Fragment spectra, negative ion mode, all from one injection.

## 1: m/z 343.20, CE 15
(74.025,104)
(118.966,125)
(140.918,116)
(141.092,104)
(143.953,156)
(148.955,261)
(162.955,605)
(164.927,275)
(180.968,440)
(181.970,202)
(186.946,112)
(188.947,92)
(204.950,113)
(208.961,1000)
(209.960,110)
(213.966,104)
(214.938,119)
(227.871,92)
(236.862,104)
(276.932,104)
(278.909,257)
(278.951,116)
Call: Not annotated. Elutes at 414 s.

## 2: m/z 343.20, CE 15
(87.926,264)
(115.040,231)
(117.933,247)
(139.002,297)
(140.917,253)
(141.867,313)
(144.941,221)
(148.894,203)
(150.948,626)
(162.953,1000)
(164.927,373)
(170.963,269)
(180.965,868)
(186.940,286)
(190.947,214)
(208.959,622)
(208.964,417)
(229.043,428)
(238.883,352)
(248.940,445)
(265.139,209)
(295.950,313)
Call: Unassigned. Elutes at 487 s.

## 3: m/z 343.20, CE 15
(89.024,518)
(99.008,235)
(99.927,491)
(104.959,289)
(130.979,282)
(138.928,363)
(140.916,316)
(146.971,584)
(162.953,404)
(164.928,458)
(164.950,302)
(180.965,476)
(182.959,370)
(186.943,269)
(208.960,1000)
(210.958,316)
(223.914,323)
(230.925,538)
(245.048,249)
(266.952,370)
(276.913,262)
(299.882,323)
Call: Unassigned. Elutes at 495 s.

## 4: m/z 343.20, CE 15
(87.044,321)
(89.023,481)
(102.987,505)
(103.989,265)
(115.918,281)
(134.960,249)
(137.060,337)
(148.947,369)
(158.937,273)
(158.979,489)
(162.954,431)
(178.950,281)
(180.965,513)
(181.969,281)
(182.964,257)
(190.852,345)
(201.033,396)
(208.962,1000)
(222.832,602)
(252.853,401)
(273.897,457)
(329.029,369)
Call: No annotation. Elutes at 608 s.

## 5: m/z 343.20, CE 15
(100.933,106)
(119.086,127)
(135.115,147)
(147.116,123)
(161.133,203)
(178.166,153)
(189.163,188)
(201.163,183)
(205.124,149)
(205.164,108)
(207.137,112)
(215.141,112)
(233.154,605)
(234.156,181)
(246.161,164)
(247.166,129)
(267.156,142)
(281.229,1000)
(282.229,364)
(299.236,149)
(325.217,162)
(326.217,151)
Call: Unknown. Elutes at 695 s.

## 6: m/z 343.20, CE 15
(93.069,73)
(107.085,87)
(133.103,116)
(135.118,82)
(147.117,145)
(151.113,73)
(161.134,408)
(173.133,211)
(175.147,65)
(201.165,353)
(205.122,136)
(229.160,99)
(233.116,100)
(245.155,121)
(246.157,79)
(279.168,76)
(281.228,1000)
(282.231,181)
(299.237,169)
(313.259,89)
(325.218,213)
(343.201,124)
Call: No annotation. Elutes at 697 s.

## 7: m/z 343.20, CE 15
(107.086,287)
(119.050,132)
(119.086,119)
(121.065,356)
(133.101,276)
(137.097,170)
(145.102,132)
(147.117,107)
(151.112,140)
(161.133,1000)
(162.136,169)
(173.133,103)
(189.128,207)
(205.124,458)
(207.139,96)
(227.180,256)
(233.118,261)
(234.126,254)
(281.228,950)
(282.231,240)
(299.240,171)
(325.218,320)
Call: Unknown. Elutes at 699 s.

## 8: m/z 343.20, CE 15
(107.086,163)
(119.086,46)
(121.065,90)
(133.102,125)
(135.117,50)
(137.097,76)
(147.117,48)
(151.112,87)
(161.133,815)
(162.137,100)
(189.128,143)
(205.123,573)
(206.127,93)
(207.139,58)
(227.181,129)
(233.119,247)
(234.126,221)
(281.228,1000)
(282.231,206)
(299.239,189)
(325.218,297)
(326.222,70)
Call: No confident match or formula. Elutes at 701 s.

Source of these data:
Instrument: Waters SYNAPT G2-S
